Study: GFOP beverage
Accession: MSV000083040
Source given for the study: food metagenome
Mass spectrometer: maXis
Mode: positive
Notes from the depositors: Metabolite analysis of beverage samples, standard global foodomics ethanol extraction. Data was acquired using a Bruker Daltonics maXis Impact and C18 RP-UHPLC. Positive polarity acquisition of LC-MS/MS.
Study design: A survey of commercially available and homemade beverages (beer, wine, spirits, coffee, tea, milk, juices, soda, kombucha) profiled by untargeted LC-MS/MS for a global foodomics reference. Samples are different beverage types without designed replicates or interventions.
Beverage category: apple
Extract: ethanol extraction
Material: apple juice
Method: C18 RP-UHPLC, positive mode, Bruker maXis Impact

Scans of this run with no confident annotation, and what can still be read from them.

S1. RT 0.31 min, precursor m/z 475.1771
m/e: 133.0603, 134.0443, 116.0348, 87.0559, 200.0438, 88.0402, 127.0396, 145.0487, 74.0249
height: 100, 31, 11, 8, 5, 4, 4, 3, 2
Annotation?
Small ions: 116.0348 C4H6NO3+, 87.0559 C3H7N2O+.

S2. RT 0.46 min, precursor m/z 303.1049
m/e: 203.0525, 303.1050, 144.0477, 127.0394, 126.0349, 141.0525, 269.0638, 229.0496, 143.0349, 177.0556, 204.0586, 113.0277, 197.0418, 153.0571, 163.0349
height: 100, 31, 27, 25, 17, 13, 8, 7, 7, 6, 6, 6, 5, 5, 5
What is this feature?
Ion formula probably C11H20NaO8+.
Peak assignments: 303.1050 = C11H20NaO8+ precursor; 203.0525 = C6H12NaO6+; 197.0418 = C7H10NaO5+; 177.0556 = C10H9O3+; 143.0349 = C6H7O4+; 141.0525 = C5H10NaO3+; 127.0394 = C6H7O3+

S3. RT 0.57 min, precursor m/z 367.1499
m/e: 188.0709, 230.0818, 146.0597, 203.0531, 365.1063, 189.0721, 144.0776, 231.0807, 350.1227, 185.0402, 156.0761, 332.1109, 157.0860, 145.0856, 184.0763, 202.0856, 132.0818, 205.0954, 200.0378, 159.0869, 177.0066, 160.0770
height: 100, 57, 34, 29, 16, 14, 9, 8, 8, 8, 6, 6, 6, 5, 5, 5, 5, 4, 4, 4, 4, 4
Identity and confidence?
[M+H]+ of C17H22N2O7; a weak lead is 1-beta-D-Glucopyranosyl-L-tryptophan, NC(Cc1cn(C2OC(CO)C(O)C(O)C2O)c2ccccc12)C(=O)O or something close to it.
Chance of each structure for C17H22N2O7 [M+H]+: Tryptophan 2-C-mannoside, NC(Cc1c(C2OC(CO)C(O)C(O)C2O)[nH]c2ccccc12)C(=O)O: 0.29; 1-beta-D-Glucopyranosyl-L-tryptophan, NC(Cc1cn(C2OC(CO)C(O)C(O)C2O)c2ccccc12)C(=O)O: 0.09; NC(Cc1c[nH]c2ccccc12)C(=O)OC1C(O)OC(CO)C(O)C1O: 0.04; not listed: 0.58
Peak assignments: 350.1227 = C17H20NO7+; 332.1109 = C17H18NO6+; 230.0818 = C13H12NO3+; 202.0856 = C12H12NO2+; 188.0709 = C11H10NO2+; 185.0402 = C3H9N2O7+; 184.0763 = C12H10NO+; 157.0860 = C8H13O3+; 146.0597 = C9H8NO+; 145.0856 = C7H13O3+; 132.0818 = C9H10N+

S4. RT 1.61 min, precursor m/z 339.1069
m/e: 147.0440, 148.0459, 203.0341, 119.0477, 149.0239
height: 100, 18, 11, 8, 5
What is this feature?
[M+H]+ of C16H18O8; a weak lead is 4-P-Coumaroylquinic acid, O=C(C=Cc1ccc(O)cc1)OC1C(O)CC(O)(C(=O)O)CC1O or something close to it.
Chance of each structure for C16H18O8 [M+H]+: O=C(C=Cc1ccc(O)cc1)OC1CC(O)(C(=O)O)CC(O)C1O: 0.30; 4-P-Coumaroylquinic acid, O=C(C=Cc1ccc(O)cc1)OC1C(O)CC(O)(C(=O)O)CC1O: 0.12; not listed: 0.58
Peak assignments: 203.0341 = C11H7O4+; 149.0239 = C8H5O3+; 147.0440 = C9H7O2+

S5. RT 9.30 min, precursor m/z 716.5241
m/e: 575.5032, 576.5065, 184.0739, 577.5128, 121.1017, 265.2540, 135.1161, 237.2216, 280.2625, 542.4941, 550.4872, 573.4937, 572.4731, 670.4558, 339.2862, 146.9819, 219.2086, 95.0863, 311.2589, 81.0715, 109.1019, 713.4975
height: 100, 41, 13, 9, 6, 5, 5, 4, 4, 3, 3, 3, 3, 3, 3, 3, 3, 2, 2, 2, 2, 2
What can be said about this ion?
Ion formula probably C39H75NO8P+. A better scan would help confirm this.
Peak assignments: 575.5032 = C37H67O4+; 280.2625 = C18H34NO+; 265.2540 = C18H33O+; 237.2216 = C16H29O+; 184.0739 = C5H15NO4P+; 135.1161 = C10H15+; 121.1017 = C9H13+

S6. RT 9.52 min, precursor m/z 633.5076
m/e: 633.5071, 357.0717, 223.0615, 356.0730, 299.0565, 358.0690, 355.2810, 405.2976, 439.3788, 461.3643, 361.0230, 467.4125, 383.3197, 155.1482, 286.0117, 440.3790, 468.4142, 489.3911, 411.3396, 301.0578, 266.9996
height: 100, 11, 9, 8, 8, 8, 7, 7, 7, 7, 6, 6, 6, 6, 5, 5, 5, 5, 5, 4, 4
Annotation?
Ion formula probably C37H70NaO6+.

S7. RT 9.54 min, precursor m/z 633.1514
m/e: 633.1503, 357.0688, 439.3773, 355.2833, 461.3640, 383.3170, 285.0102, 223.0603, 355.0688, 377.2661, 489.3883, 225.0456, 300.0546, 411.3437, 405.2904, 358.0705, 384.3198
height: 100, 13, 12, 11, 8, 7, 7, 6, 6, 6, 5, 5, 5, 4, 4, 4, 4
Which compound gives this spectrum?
Reads as siloxane background ion. A better scan would help confirm this.

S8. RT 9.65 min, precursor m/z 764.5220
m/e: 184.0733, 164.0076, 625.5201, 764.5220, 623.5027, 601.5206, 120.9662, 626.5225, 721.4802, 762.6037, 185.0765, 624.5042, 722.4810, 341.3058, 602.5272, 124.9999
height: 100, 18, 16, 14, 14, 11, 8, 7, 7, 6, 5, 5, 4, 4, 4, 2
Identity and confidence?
Ion formula probably C41H76NNaO8P+. Class: Glycerophospholipids. This ion alone may not settle the call.
Peak assignments: 764.5220 = C41H76NNaO8P+ precursor; 721.4802 = C39H71NaO8P+; 164.0076 = C2H8NNaO4P+

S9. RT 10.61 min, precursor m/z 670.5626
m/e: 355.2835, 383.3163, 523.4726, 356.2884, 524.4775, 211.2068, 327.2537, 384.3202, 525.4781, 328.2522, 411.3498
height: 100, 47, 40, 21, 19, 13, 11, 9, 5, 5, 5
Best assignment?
Ion C39H76NO7+, likely [M+NH4]+ of C39H72O7; structure open. Class: Glycerolipids.
Peak assignments: 523.4726 = C33H63O4+; 411.3498 = C25H47O4+; 383.3163 = C23H43O4+; 355.2835 = C21H39O4+; 327.2537 = C19H35O4+; 211.2068 = C14H27O+

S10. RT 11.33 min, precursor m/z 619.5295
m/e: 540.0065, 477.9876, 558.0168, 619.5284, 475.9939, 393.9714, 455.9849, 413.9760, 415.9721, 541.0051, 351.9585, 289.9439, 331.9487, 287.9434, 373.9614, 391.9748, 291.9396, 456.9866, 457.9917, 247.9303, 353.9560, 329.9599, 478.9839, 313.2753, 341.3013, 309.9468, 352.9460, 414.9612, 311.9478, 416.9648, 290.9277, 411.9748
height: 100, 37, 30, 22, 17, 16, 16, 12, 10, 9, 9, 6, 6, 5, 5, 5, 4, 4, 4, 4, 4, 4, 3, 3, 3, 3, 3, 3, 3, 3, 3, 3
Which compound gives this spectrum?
Ion formula probably C39H71O5+. Much of the strong signal is not assigned to this ion.

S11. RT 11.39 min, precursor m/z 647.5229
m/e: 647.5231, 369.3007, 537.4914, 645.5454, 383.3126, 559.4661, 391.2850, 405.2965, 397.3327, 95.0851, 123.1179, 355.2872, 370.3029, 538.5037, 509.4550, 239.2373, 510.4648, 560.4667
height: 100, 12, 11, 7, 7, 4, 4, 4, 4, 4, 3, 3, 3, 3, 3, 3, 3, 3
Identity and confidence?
Small ions: 123.1179 C9H15+, 95.0851 C7H11+.
